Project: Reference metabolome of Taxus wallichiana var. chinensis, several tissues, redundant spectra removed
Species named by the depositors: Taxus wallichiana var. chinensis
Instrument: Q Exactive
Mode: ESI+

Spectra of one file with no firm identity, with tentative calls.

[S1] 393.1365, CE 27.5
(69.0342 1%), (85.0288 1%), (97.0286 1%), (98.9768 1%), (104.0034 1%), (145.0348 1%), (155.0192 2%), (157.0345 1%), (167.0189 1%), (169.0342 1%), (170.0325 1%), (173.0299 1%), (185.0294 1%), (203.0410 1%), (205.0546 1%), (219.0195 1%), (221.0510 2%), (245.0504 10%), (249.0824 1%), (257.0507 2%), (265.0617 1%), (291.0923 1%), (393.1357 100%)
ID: Fragments with one fitting formula: 97.0286 C5H5O2+, 85.0288 C4H5O2+. Formula candidates: C14H26NaO11+ (score 0.20, explains 63%). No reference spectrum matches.

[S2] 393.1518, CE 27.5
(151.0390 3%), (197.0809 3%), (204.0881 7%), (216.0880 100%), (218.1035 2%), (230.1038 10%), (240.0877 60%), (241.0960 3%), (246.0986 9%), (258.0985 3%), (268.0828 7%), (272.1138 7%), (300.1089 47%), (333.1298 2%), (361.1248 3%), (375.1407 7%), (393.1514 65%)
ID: Tentatively COC(=O)NC(C(=O)OC)C(O)Cc1c(C)nc2n(C)c3nc[nH]c3c(=O)n12 (C16H20N6O6, [M+H]+). Likely class: Carboxylic acids and derivatives.
Structure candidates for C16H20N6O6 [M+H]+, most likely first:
  COC(=O)NC(C(=O)OC)C(O)Cc1c(C)nc2n(C)c3nc[nH]c3c(=O)n12 (0.66)
  COC(=O)NC(CC(O)c1c(C)nc2n(C)c3nc[nH]c3c(=O)n12)C(=O)OC (in silico) (0.03)
  not listed (0.31)
Peak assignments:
  204.0881 C9H10N5O+
  216.0880 C10H10N5O+
  230.1038 C11H12N5O+
  246.0986 C11H12N5O2+
  300.1089 C14H14N5O3+ loss of C2H7NO3
  375.1407 C16H19N6O5+ loss of H2O
  393.1514 C16H21N6O6+ precursor

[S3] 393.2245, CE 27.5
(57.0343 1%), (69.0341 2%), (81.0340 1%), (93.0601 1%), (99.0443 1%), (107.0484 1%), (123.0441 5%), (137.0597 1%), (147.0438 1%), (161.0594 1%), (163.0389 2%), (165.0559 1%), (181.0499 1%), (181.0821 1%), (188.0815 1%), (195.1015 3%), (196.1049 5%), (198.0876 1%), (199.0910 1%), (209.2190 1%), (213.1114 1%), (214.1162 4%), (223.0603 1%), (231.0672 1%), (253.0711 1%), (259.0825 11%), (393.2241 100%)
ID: Fragments with one fitting formula: 123.0441 C7H7O2+, 99.0443 C5H7O2+, 81.0340 C5H5O+. No formula scored well. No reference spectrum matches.

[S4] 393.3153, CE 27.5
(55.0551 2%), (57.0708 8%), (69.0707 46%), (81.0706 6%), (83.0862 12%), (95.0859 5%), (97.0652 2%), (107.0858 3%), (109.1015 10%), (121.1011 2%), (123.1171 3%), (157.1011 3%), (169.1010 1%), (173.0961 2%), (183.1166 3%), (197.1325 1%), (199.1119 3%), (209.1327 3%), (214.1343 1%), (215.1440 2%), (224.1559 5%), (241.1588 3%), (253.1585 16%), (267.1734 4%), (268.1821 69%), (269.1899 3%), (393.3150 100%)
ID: Tentatively Ergosta-4,6,8(14),22-tetraen-3-one, CC(C)C(C)C=CC(C)C1CCC2=C3C=CC4=CC(=O)CCC4(C)C3CCC21C (C28H40O, [M+H]+).
Structure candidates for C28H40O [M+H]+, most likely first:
  Ergosta-4,6,8(14),22-tetraen-3-one, CC(C)C(C)C=CC(C)C1CCC2=C3C=CC4=CC(=O)CCC4(C)C3CCC21C (0.67)
  not listed (0.33)
Peak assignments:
  57.0708 C4H9+
  69.0707 C5H9+
  81.0706 C6H9+
  83.0862 C6H11+
  95.0859 C7H11+
  107.0858 C8H11+
  109.1015 C8H13+
  123.1171 C9H15+
  157.1011 C12H13+
  183.1166 C14H15+
  199.1119 C14H15O+
  209.1327 C16H17+
  241.1588 C17H21O+
  253.1585 C18H21O+
  268.1821 C19H24O+•
  269.1899 C19H25O+
  393.3150 C28H41O+ precursor

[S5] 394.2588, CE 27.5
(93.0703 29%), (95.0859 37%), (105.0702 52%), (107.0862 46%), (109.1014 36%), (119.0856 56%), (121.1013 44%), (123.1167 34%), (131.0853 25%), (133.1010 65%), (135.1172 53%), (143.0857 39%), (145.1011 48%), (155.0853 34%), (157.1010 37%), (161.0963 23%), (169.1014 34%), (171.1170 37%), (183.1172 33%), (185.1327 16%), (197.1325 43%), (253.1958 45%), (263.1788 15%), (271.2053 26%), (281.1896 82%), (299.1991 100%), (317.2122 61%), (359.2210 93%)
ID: Likely formula C22H32O5 ([M+NH4]+, ion C22H36NO5+).
Peak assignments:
  93.0703 C7H9+
  95.0859 C7H11+
  105.0702 C8H9+
  107.0862 C8H11+
  109.1014 C8H13+
  119.0856 C9H11+
  121.1013 C9H13+
  123.1167 C9H15+
  131.0853 C10H11+
  133.1010 C10H13+
  135.1172 C10H15+
  143.0857 C11H11+
  145.1011 C11H13+
  155.0853 C12H11+
  157.1010 C12H13+
  161.0963 C11H13O+
  169.1014 C13H13+
  171.1170 C13H15+
  183.1172 C14H15+
  185.1327 C14H17+
  197.1325 C15H17+
  253.1958 C19H25+
  263.1788 C20H23+
  271.2053 C19H27O+
  281.1896 C20H25O+
  317.2122 C20H29O3+ loss of C2H7NO2
  359.2210 C22H31O4+ loss of H2O + NH3

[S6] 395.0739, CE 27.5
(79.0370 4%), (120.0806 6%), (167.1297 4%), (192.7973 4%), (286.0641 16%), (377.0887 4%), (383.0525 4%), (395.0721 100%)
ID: Fragments with one fitting formula: 167.1297 C8H15N4+, 120.0806 C8H10N+. No formula scored well. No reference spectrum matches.

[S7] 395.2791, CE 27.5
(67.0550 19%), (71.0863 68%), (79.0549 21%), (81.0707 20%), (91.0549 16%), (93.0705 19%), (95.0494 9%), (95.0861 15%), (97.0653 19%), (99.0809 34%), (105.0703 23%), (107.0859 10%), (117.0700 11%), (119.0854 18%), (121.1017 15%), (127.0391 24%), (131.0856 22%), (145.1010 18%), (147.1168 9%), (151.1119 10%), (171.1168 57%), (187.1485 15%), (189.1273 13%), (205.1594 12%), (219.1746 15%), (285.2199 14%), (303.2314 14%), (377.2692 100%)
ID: Likely formula C23H38O5 ([M+H]+, ion C23H39O5+).
Peak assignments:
  67.0550 C5H7+
  71.0863 C5H11+
  79.0549 C6H7+
  81.0707 C6H9+
  91.0549 C7H7+
  93.0705 C7H9+
  95.0494 C6H7O+
  95.0861 C7H11+
  97.0653 C6H9O+
  99.0809 C6H11O+
  105.0703 C8H9+
  107.0859 C8H11+
  117.0700 C9H9+
  119.0854 C9H11+
  121.1017 C9H13+
  127.0391 C6H7O3+
  131.0856 C10H11+
  145.1010 C11H13+
  147.1168 C11H15+
  151.1119 C10H15O+
  171.1168 C13H15+
  187.1485 C14H19+
  189.1273 C13H17O+
  205.1594 C14H21O+
  219.1746 C15H23O+
  303.2314 C20H31O2+ loss of C3H8O3
  377.2692 C23H37O4+ loss of H2O

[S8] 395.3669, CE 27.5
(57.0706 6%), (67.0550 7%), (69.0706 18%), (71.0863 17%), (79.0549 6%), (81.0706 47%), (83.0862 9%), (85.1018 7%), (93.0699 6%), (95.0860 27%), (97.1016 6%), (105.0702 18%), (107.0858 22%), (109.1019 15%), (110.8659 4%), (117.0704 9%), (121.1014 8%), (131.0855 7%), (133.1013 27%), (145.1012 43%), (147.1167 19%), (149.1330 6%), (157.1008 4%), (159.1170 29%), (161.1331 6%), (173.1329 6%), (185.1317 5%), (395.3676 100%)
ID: Likely formula C29H50O2 ([M+H-2H2O]+, ion C29H47+). Likely class: Steroids and steroid derivatives.
Peak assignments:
  57.0706 C4H9+
  67.0550 C5H7+
  69.0706 C5H9+
  71.0863 C5H11+
  79.0549 C6H7+
  81.0706 C6H9+
  83.0862 C6H11+
  85.1018 C6H13+
  93.0699 C7H9+
  95.0860 C7H11+
  97.1016 C7H13+
  105.0702 C8H9+
  107.0858 C8H11+
  109.1019 C8H13+
  117.0704 C9H9+
  121.1014 C9H13+
  131.0855 C10H11+
  133.1013 C10H13+
  145.1012 C11H13+
  147.1167 C11H15+
  149.1330 C11H17+
  157.1008 C12H13+
  159.1170 C12H15+
  161.1331 C12H17+
  173.1329 C13H17+
  185.1317 C14H17+
  395.3676 C29H47+ precursor

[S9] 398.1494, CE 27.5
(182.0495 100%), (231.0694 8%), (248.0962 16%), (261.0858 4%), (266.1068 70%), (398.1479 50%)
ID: [M+H]+ of C16H23N5O5S, probably 2-Methylthioribosyl-trans-zeatin, CSc1nc(NCC=C(C)CO)c2ncn(C3OC(CO)C(O)C3O)c2n1.
Structure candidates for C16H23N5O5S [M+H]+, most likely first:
  2-Methylthioribosyl-trans-zeatin, CSc1nc(NCC=C(C)CO)c2ncn(C3OC(CO)C(O)C3O)c2n1 (0.70)
  not listed (0.30)
Peak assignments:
  182.0495 C6H8N5S+
  266.1068 C11H16N5OS+ (piece *n1cnc2c(NCC=C(C)CO)nc(SC)nc21)
  398.1479 C16H24N5O5S+ precursor

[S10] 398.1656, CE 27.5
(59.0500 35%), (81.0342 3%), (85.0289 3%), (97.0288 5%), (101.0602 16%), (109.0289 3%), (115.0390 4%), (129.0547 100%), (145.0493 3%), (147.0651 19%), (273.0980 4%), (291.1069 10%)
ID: Best ion formula, uncertain: C15H28NO11+.
Peak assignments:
  59.0500 C3H7O+
  97.0288 C5H5O2+
  101.0602 C5H9O2+
  115.0390 C5H7O3+
  129.0547 C6H9O3+
  147.0651 C6H11O4+
  273.0980 C12H17O7+
  291.1069 C12H19O8+

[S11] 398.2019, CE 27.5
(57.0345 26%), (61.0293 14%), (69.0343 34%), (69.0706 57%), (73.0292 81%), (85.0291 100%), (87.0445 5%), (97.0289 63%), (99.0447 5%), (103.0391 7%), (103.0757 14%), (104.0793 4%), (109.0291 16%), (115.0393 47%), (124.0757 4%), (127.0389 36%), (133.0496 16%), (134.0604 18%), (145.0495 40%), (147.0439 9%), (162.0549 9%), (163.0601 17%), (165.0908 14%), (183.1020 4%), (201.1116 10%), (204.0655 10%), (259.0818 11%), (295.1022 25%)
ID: Tentatively C=C(C)CCOC1OC(COC2OCC(O)C(O)C2O)C(O)C(O)C1O or a related isomer (C16H28O10, [M+NH4]+). Likely class: Fatty Acyls.
Peak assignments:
  57.0345 C3H5O+
  61.0293 C2H5O2+
  69.0343 C4H5O+
  69.0706 C5H9+
  73.0292 C3H5O2+
  85.0291 C4H5O2+
  87.0445 C4H7O2+
  97.0289 C5H5O2+
  99.0447 C5H7O2+
  103.0391 C4H7O3+
  103.0757 C5H11O2+
  109.0291 C6H5O2+
  115.0393 C5H7O3+
  127.0389 C6H7O3+
  133.0496 C5H9O4+
  145.0495 C6H9O4+
  147.0439 C9H7O2+
  162.0549 C9H8NO2+
  163.0601 C6H11O5+
  165.0908 C10H13O2+
  183.1020 C10H15O3+
  201.1116 C10H17O4+
  204.0655 C11H10NO3+
  295.1022 C11H19O9+

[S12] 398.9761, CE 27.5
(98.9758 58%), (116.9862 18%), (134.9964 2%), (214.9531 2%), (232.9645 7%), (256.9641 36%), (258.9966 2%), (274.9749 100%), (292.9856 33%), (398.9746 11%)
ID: Likely inorganic or metal-containing ion.

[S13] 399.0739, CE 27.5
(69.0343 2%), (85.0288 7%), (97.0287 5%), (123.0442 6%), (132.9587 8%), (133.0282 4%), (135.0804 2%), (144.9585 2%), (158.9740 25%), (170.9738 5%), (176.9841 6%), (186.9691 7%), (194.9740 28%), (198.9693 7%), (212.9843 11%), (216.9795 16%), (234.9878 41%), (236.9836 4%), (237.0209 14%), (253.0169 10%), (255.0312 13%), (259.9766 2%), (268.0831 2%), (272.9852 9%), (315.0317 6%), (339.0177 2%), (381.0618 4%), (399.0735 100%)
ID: Losses from the precursor: C6H10O4 to 253.0169, C6H10O5 to 237.0209. Fragments with one fitting formula: 123.0442 C7H7O2+, 97.0287 C5H5O2+, 85.0288 C4H5O2+. No formula scored well. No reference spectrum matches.

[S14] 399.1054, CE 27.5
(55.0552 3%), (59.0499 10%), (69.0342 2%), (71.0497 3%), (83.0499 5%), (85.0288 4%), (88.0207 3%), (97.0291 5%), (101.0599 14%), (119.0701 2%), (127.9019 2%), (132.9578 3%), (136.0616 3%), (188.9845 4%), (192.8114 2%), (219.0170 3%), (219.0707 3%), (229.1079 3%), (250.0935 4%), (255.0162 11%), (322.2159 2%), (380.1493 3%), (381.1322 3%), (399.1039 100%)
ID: Fragments with one fitting formula: 136.0616 C5H6N5+, 119.0701 C5H11O3+, 101.0599 C5H9O2+, 85.0288 C4H5O2+, 71.0497 C4H7O+. No formula scored well. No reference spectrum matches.

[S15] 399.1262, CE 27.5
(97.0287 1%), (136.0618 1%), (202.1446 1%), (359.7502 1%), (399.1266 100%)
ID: Best ion formula, uncertain: C16H24NaO10+.

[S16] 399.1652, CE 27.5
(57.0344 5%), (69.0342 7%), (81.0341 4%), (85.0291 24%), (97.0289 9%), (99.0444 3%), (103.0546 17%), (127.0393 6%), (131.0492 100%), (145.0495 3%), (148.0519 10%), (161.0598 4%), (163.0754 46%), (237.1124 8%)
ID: Tentatively COc1cc(C=CCO)ccc1OC(CO)COC1OC(CO)C(O)C(O)C1O or a related isomer (C19H28O10, [M+H-H2O]+).
Structure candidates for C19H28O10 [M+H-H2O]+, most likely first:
  COc1cc(C=CCO)ccc1OC(CO)COC1OC(CO)C(O)C(O)C1O (0.14)
  COc1cc(C=CCOC(CO)COC2OC(CO)C(O)C(O)C2O)ccc1O (0.04)
  not listed (0.82)
Peak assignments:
  57.0344 C3H5O+
  69.0342 C4H5O+
  81.0341 C5H5O+
  85.0291 C4H5O2+
  97.0289 C5H5O2+
  103.0546 C8H7+
  127.0393 C6H7O3+
  131.0492 C9H7O+
  148.0519 C9H8O2+•
  161.0598 C10H9O2+
  163.0754 C10H11O2+
  237.1124 C13H17O4+

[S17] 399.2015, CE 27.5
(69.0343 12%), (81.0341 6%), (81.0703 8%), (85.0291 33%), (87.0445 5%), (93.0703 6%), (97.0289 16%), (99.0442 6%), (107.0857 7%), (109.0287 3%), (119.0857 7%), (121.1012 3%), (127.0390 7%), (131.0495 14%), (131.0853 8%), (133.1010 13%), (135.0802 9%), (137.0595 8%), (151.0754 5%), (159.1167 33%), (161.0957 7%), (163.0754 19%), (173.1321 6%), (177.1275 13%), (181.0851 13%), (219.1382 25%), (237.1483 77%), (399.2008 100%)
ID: Likely formula C20H30O8 ([M+H]+, ion C20H31O8+).
Peak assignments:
  69.0343 C4H5O+
  81.0341 C5H5O+
  81.0703 C6H9+
  85.0291 C4H5O2+
  87.0445 C4H7O2+
  93.0703 C7H9+
  97.0289 C5H5O2+
  99.0442 C5H7O2+
  107.0857 C8H11+
  109.0287 C6H5O2+
  119.0857 C9H11+
  121.1012 C9H13+
  127.0390 C6H7O3+
  131.0495 C9H7O+
  131.0853 C10H11+
  133.1010 C10H13+
  135.0802 C9H11O+
  137.0595 C8H9O2+
  151.0754 C9H11O2+
  159.1167 C12H15+
  161.0957 C11H13O+
  163.0754 C10H11O2+
  173.1321 C13H17+
  177.1275 C12H17O+
  219.1382 C14H19O2+
  237.1483 C14H21O3+
  399.2008 C20H31O8+ precursor

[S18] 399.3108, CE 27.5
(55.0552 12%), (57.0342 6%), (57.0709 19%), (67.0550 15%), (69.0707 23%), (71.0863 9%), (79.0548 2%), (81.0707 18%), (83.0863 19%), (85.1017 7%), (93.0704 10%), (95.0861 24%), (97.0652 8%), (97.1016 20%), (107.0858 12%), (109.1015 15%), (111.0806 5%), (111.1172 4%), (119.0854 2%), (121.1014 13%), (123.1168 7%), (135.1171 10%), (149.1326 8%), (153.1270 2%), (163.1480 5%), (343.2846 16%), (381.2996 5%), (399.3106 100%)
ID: Best ion formula, uncertain: C23H43O5+.
Peak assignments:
  55.0552 C4H7+
  57.0342 C3H5O+
  57.0709 C4H9+
  67.0550 C5H7+
  69.0707 C5H9+
  71.0863 C5H11+
  79.0548 C6H7+
  81.0707 C6H9+
  83.0863 C6H11+
  85.1017 C6H13+
  93.0704 C7H9+
  95.0861 C7H11+
  97.0652 C6H9O+
  97.1016 C7H13+
  107.0858 C8H11+
  109.1015 C8H13+
  111.0806 C7H11O+
  111.1172 C8H15+
  119.0854 C9H11+
  121.1014 C9H13+
  123.1168 C9H15+
  135.1171 C10H15+
  149.1326 C11H17+
  153.1270 C10H17O+
  163.1480 C12H19+
  343.2846 C20H39O4+ loss of C3H4O
  381.2996 C23H41O4+ loss of H2O
  399.3106 C23H43O5+ precursor

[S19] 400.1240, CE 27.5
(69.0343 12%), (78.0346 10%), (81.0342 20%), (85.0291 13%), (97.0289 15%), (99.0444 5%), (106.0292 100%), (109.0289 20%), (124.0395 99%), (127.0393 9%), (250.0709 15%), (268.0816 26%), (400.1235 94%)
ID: Best ion formula, uncertain: C17H22NO10+.
Peak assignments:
  69.0343 C4H5O+
  78.0346 C5H4N+
  81.0342 C5H5O+
  85.0291 C4H5O2+
  97.0289 C5H5O2+
  99.0444 C5H7O2+
  106.0292 C6H4NO+
  109.0289 C6H5O2+
  124.0395 C6H6NO2+
  127.0393 C6H7O3+
  250.0709 C12H12NO5+
  268.0816 C12H14NO6+
  400.1235 C17H22NO10+ precursor
